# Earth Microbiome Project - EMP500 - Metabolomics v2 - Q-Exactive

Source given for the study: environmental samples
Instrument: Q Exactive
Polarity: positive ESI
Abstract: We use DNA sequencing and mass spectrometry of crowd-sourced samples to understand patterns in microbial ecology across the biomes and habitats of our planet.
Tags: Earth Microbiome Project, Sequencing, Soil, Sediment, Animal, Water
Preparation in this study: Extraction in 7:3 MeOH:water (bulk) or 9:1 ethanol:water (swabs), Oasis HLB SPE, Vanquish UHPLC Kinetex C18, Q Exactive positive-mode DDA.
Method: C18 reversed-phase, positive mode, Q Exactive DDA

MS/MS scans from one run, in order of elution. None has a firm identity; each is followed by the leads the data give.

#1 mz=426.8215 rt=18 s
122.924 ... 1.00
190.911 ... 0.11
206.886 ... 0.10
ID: Likely inorganic or metal-containing ion.

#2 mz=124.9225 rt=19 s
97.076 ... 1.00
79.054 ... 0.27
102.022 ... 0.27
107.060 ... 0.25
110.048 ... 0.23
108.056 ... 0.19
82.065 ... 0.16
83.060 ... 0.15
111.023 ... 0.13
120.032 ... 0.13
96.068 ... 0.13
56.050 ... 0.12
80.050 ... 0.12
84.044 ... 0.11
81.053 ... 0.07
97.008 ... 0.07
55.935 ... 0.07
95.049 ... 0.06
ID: No formula scored well. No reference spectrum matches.

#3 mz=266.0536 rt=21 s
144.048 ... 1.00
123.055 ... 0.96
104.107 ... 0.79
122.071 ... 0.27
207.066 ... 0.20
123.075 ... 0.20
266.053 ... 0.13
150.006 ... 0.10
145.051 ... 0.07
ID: Small ions: 123.055 C6H7N2O+, 122.071 C6H8N3+. No formula scored well. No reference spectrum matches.

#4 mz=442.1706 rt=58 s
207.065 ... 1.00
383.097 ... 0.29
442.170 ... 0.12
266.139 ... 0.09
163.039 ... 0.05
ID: Losses from the precursor: C3H9N to 383.097. Tentative formulas, best first: C20H28NO10+ 0.85. Top candidate: [M+NH4]+ of C20H24O10. If C20H28NO10+: fragment formulas: 383.097 C17H19O10+, 266.139 C14H20NO4+, 207.065 C11H11O4+, 163.039 C9H7O3+. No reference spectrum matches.

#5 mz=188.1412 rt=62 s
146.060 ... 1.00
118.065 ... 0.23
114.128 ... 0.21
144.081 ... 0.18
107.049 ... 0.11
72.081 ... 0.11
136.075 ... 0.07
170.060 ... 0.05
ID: Small ions: 114.128 C7H16N+, 72.081 C4H10N+. No formula scored well. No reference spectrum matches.

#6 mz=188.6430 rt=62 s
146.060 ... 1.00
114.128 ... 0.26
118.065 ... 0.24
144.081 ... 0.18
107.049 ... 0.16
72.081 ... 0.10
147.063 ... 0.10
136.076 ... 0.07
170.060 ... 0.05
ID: No formula scored well. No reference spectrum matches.

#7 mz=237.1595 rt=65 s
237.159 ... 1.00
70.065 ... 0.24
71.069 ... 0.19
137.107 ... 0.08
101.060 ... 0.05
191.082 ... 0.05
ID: Ion C13H21N2O2+, likely [M+H]+ of C13H20N2O2; structure open. Class: Carboxylic acids and derivatives.
Assigned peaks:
m/z 70.065 C4H8N+ loss of C9H13NO2
m/z 101.060 C5H9O2+ loss of C8H12N2
m/z 137.107 C8H13N2+ loss of C5H8O2
m/z 237.159 precursor

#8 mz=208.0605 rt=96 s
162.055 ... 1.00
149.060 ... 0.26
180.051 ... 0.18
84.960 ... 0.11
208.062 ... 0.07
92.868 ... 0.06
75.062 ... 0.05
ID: Ion C10H10NO4+, likely [M+H]+ of C10H9NO4; structure open.
Assigned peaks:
m/z 149.060 C9H9O2+ loss of CHNO2
m/z 162.055 C9H8NO2+ loss of CH2O2
m/z 208.062 precursor

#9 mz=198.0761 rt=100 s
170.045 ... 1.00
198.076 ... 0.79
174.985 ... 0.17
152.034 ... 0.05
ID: Ion C9H12NO4+, likely [M+H]+ of C9H11NO4; structure open.
Assigned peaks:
m/z 152.034 C7H6NO3+ loss of C2H6O
m/z 170.045 C7H8NO4+ loss of C2H4
m/z 198.076 precursor

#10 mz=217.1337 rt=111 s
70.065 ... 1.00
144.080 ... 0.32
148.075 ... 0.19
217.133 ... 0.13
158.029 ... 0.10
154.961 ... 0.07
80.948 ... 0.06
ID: Ion formula probably C13H17N2O+.
Assigned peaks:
m/z 70.065 C4H8N+ loss of C9H9NO
m/z 144.080 C10H10N+ loss of C3H7NO
m/z 148.075 C9H10NO+ loss of C4H7N
m/z 217.133 precursor

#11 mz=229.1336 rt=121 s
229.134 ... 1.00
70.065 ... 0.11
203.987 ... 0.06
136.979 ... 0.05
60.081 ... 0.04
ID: Ion C14H17N2O+, likely [M+H]+ of C14H16N2O; structure open.
Assigned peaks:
m/z 60.081 C3H10N+ loss of C11H7NO
m/z 70.065 C4H8N+ loss of C10H9NO
m/z 229.134 precursor

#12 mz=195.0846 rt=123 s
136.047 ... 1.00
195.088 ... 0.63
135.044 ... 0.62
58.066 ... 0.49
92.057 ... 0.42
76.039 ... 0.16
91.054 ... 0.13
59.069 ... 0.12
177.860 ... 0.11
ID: The ion is C10H12NO3+. What was isolated is the M+1 isotope of that ion.

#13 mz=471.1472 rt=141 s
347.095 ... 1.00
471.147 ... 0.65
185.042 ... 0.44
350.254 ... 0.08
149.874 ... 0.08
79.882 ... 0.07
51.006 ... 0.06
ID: Ion formula probably C19H28NaO12+.
Assigned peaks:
m/z 185.042 C6H10NaO5+
m/z 347.095 C12H20NaO10+ loss of C7H8O2
m/z 471.147 precursor
Possible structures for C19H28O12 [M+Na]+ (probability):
COc1ccc(OC2OC(CO)C(OC3OC(CO)C(O)C(O)C3O)C(O)C2O)cc1 (0.22)
COc1ccccc1OC1OC(CO)C(OC2OC(CO)C(O)C(O)C2O)C(O)C1O (0.19)
COc1ccccc1OC1OC(COC2OC(CO)C(O)C(O)C2O)C(O)C(O)C1O (0.11)
something else (0.48)

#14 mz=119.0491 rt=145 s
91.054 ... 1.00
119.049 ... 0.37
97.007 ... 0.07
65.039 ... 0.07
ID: The ion is C8H7O+.
Assigned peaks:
m/z 65.039 C5H5+ loss of C3H2O
m/z 91.054 C7H7+ loss of CO
m/z 119.049 precursor
Possible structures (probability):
Phenylacetic acid, O=C(O)Cc1ccccc1 as [M+H-H2O]+ (0.30)
Benzofuran, c1ccc2occc2c1 as [M+H]+ (0.14)
something else (0.56)

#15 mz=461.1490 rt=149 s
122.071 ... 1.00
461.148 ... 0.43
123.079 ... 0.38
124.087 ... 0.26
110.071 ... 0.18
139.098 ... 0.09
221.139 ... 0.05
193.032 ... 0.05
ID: Small ions: 139.098 C6H11N4+, 124.087 C6H10N3+, 122.071 C6H8N3+, 110.071 C5H8N3+. Tentative formulas, best first: C21H25N4O6S+ 0.18. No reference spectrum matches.
